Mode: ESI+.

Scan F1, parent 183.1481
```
85.0616  13.17%,
86.0959  3.99%,
120.0135  4.19%,
149.9830  3.09%,
156.1373  100.00% "C9H18NO+ (loss of HCN)",
157.1396  7.09%,
159.9714  7.09%,
161.0972  7.48%,
169.0707  3.19%,
183.1476  41.82% "C10H19N2O+ precursor"
```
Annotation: C10H19N2O+; most likely C10H18N2O as [M+H]+. No structure assigned. A better scan would help confirm this. Confidence 0.90. Elutes at 167 s.

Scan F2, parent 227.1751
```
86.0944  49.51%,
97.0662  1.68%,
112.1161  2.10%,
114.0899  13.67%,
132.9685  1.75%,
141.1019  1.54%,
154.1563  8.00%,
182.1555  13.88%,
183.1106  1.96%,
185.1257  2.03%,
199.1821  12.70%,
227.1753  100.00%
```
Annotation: The ion is C12H23N2O2+. A better scan would help confirm this. Elutes at 170 s.

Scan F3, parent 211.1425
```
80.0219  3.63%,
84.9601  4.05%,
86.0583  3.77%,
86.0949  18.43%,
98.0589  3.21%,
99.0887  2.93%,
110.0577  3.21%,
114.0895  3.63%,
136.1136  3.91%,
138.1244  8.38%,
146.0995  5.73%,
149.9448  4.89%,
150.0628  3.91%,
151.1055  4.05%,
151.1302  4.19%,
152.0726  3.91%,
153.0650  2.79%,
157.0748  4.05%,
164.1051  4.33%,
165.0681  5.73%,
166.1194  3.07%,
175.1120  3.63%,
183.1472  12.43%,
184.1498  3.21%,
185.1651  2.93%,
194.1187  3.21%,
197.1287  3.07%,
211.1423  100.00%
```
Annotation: The ion is C11H19N2O2+. A better scan would help confirm this. Elutes at 188 s.

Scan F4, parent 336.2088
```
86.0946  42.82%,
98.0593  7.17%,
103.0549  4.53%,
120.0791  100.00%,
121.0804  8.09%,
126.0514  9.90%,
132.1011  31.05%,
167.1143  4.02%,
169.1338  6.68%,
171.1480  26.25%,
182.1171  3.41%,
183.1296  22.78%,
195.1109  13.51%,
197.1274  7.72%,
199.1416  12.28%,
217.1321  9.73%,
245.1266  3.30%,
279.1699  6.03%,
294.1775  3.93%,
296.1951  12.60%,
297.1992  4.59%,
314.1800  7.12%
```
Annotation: Fragments with one fitting formula: 86.0946 C5H12N+. Commonly read as 86.0946 (leucine or isoleucine immonium), though other structures fit. Candidate ion formulas, none certain: C19H31NO2P+ (score 0.60, explains 48%). If right, neutral C19H30NO2P, [M+H]+. Elutes at 169 s.

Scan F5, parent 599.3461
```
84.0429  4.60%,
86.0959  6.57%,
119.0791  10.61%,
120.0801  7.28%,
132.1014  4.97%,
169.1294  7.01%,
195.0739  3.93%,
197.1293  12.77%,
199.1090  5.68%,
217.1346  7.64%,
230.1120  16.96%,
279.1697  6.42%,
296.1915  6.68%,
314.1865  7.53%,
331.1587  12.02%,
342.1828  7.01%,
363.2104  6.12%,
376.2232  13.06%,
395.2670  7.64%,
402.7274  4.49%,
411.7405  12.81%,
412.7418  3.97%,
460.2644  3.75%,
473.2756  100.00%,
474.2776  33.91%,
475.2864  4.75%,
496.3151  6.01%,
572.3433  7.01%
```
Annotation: Fragments with one fitting formula: 120.0801 C8H10N+, 86.0959 C5H12N+. Elutes at 174 s.

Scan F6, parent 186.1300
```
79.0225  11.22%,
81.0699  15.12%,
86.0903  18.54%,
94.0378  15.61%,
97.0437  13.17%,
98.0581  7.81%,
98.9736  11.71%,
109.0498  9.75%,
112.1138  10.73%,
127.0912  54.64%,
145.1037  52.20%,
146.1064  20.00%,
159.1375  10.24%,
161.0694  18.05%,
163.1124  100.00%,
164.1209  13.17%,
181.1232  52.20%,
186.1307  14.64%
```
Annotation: Fragments with one fitting formula: 81.0699 C6H9+. Elutes at 183 s.

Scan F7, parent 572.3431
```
86.0945  6.09%,
98.0585  5.15% "C5H8NO+",
116.0688  20.01% "C5H10NO2+",
120.0801  13.38% "C8H10N+",
126.0532  6.81% "C6H8NO2+",
166.0903  3.33%,
169.1329  29.35% "C9H17N2O+",
170.1319  3.81%,
187.1063  6.44% "C8H15N2O3+",
197.1277  61.67% "C10H17N2O2+",
198.1330  5.00%,
217.1319  15.25% "C13H17N2O+",
245.1279  10.35% "C14H17N2O2+",
263.1388  3.33%,
279.1668  10.14%,
294.1809  7.24%,
360.1911  3.13%,
376.2207  29.32% "C20H30N3O4+",
377.2236  5.11%,
413.2530  3.55%,
441.2507  4.53% "C29H33N2O2+",
473.2741  100.00% "C25H37N4O5+ (loss of C5H9NO)",
474.2811  21.61%,
475.2789  4.07%,
554.3361  3.87%,
572.3427  86.77% "C30H46N5O6+ precursor"
```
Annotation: [M+H]+ of C30H45N5O6; a weak lead is CC(C)CC(NC(=O)C(Cc1ccccc1)NC(=O)C1CCCN1C(=O)C1CCCN1C(=O)C(N)C(C)C)C(=O)O or something close to it. Likely class: Polypeptides. Confidence 0.54. Elutes at 166 s.
Structure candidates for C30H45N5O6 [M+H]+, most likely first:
- CC(C)CC(NC(=O)C(Cc1ccccc1)NC(=O)C1CCCN1C(=O)C1CCCN1C(=O)C(N)C(C)C)C(=O)O 0.54
- CCC(C)C(NC(=O)C(Cc1ccccc1)NC(=O)C1CCCN1C(=O)C1CCCN1C(=O)C(N)C(C)C)C(=O)O (in silico) 0.05
- none of these 0.41

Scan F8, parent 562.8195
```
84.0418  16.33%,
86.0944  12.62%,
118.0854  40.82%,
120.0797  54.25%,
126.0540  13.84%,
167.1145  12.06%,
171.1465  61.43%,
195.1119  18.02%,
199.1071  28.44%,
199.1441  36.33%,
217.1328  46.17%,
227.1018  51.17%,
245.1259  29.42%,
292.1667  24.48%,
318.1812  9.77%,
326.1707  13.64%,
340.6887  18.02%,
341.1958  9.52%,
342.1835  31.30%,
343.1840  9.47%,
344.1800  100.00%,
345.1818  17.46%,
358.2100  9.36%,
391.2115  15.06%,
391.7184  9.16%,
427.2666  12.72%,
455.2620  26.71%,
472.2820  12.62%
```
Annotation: Fragments with one fitting formula: 120.0797 C8H10N+, 118.0854 C5H12NO2+. Commonly read as 120.0797 (phenylalanine immonium), though other structures fit. Elutes at 169 s.

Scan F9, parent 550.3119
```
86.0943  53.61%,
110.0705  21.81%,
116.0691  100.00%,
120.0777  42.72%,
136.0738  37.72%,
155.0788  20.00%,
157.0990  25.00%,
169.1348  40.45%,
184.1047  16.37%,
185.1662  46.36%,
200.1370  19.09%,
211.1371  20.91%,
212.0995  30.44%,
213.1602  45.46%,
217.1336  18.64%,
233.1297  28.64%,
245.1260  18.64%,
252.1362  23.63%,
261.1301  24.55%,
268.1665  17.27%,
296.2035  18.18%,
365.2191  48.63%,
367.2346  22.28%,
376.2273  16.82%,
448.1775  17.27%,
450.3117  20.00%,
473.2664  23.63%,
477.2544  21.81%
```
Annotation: Fragments with one fitting formula: 116.0691 C5H10NO2+. Elutes at 173 s.

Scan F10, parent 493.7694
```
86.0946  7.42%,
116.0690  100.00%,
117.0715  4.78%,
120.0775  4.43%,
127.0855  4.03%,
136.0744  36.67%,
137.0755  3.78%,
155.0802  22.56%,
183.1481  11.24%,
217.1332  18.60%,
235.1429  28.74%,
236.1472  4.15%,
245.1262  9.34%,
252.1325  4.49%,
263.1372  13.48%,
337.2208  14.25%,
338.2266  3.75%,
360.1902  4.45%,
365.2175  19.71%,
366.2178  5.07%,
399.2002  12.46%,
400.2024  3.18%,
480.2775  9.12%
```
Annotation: Fragments with one fitting formula: 116.0690 C5H10NO2+, 86.0946 C5H12N+. Elutes at 169 s.

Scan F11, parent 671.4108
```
120.0794  7.15% "C8H10N+",
217.1325  10.09% "C13H17N2O+",
245.1269  6.37% "C14H17N2O2+",
279.1696  6.63% "C15H23N2O3+",
376.2222  5.91%,
473.2745  100.00% "C25H37N4O5+",
474.2773  27.44%,
475.2798  3.27%,
671.4119  7.87% "C35H55N6O7+ precursor"
```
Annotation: [M+H]+ of C35H54N6O7; a weak lead is CC(C)CC(NC(=O)C(Cc1ccccc1)NC(=O)C1CCCN1C(=O)C1CCCN1C(=O)C(NC(=O)C(N)C(C)C)C(C)C)C(=O)O or something close to it. Likely class: Polypeptides. Confidence 0.58. Elutes at 168 s.
Structure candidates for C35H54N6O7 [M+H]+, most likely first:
- CC(C)CC(NC(=O)C(Cc1ccccc1)NC(=O)C1CCCN1C(=O)C1CCCN1C(=O)C(NC(=O)C(N)C(C)C)C(C)C)C(=O)O 0.58
- CCC(C)C(NC(=O)C(Cc1ccccc1)NC(=O)C1CCCN1C(=O)C1CCCN1C(=O)C(NC(=O)C(N)C(C)C)C(C)C)C(=O)O (in silico) 0.05
- none of these 0.37

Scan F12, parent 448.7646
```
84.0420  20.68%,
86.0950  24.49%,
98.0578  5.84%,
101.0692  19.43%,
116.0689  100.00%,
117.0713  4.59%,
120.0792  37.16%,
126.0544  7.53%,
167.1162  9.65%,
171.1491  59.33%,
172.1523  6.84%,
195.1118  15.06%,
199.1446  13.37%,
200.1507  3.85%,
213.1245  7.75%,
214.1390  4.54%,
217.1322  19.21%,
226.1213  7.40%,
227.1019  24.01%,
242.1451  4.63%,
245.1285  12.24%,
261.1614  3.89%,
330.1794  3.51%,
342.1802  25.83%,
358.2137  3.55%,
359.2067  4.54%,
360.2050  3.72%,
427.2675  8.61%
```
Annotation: Fragments with one fitting formula: 171.1491 C9H19N2O+, 116.0689 C5H10NO2+, 101.0692 C4H9N2O+, 86.0950 C5H12N+. Commonly read as 86.0950 (leucine or isoleucine immonium), though other structures fit. Elutes at 165 s.

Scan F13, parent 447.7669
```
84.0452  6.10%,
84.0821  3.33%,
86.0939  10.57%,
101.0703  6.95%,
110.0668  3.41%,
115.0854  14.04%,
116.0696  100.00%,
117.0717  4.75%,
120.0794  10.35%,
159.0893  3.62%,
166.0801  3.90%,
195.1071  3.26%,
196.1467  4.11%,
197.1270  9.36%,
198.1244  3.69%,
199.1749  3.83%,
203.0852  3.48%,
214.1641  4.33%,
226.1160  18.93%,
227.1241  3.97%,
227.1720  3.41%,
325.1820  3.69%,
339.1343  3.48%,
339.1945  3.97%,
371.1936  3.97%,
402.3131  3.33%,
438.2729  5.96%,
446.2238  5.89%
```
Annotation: Fragments with one fitting formula: 116.0696 C5H10NO2+, 115.0854 C5H11N2O+, 101.0703 C4H9N2O+. Elutes at 163 s.

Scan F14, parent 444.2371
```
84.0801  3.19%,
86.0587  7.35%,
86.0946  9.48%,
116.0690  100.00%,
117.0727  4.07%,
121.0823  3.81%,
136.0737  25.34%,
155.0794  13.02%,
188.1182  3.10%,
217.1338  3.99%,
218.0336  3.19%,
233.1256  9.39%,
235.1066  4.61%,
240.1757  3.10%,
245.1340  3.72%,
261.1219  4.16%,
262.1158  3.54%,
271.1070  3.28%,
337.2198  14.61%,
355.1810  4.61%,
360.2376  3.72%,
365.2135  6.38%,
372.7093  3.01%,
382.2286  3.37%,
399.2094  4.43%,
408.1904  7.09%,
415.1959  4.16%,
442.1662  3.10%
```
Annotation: Fragments with one fitting formula: 116.0690 C5H10NO2+, 86.0946 C5H12N+, 86.0587 C4H8NO+. Elutes at 167 s.

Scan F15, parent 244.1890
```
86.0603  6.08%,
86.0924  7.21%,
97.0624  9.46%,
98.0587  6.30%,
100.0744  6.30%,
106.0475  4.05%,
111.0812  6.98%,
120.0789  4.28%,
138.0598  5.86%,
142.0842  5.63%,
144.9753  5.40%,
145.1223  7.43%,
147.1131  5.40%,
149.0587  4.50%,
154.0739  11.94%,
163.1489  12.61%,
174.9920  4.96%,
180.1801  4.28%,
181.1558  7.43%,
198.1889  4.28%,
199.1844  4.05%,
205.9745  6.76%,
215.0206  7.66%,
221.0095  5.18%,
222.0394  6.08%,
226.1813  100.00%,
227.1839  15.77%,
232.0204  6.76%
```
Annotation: The ion is C13H26NO3+. A better scan would help confirm this. Elutes at 188 s.

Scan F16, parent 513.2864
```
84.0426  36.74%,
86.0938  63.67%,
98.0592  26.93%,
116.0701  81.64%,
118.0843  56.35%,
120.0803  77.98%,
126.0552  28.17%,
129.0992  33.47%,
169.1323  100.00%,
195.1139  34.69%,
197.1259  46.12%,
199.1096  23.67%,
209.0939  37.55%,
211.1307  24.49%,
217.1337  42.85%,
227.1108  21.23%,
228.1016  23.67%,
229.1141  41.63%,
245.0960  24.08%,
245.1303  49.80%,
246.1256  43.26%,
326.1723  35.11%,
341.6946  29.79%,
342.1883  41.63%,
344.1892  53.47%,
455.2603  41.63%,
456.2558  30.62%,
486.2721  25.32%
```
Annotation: Mass differences fit HCN to 486.2721. Fragments with one fitting formula: 126.0552 C6H8NO2+, 120.0803 C8H10N+, 118.0843 C5H12NO2+, 116.0701 C5H10NO2+. Commonly read as 120.0803 (phenylalanine immonium), though other structures fit. Elutes at 165 s.

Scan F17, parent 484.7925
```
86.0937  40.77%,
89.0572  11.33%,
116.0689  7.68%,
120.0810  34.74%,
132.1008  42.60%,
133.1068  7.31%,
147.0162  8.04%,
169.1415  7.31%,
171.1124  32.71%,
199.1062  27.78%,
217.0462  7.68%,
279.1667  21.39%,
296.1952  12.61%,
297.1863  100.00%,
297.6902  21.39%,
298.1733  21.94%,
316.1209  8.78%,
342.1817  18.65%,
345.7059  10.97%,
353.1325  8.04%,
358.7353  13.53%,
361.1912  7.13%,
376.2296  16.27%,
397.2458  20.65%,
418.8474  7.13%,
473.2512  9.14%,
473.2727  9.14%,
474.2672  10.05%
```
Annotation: Fragments with one fitting formula: 120.0810 C8H10N+, 116.0689 C5H10NO2+. Commonly read as 120.0810 (phenylalanine immonium), though other structures fit. Elutes at 175 s.

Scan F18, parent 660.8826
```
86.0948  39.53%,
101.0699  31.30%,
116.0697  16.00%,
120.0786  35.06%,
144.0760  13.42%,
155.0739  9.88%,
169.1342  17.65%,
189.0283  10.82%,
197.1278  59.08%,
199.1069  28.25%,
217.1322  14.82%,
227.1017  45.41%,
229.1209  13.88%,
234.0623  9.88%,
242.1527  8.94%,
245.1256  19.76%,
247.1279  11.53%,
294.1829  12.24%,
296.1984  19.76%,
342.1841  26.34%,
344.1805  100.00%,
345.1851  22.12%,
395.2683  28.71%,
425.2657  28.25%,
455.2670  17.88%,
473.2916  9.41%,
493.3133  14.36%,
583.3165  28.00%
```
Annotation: Fragments with one fitting formula: 116.0697 C5H10NO2+, 101.0699 C4H9N2O+, 86.0948 C5H12N+. Commonly read as 86.0948 (leucine or isoleucine immonium), though other structures fit. Elutes at 174 s.

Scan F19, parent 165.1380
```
82.0641  44.90% "C5H8N+ (loss of C5H9N)",
83.0680  7.17%,
84.0876  11.02%,
84.9622  7.71%,
96.0803  67.24% "C6H10N+ (loss of C4H7N)",
97.1041  6.06%,
98.0975  7.17%,
102.9681  4.68%,
111.1181  31.69%,
114.0368  9.37%,
117.9394  7.71%,
120.9912  5.79%,
137.1048  9.09%,
138.0629  7.71%,
138.1260  100.00% "C9H16N+ (loss of HCN)",
139.1159  19.84%,
139.1307  32.23%,
141.0696  9.37%,
143.9966  6.06%,
150.0743  6.61%,
156.0363  14.88%,
156.1384  9.92%,
162.0035  4.96%
```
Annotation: C10H17N2+; most likely C10H16N2 as [M+H]+. No structure assigned. A better scan would help confirm this. Confidence 0.78. Elutes at 197 s.

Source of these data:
Organism listed for the study: Homo sapiens
Acquired on: maXis
Study design: Culture supernatant extracts of human microbiome project bacterial isolates were profiled by LC-MS. Isolates were grown aerobically or anaerobically in different media (BHI, RCM, TSB), with blanks and QC included.
Method: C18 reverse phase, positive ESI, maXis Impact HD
Medium: reinforced clostridial medium
Strain: Clostridium cadaveris CC44 001G
Setting: anaerobic
Material: culture supernatant
Extract: SPE, 100% methanol elution
Project: HMP cultures full set
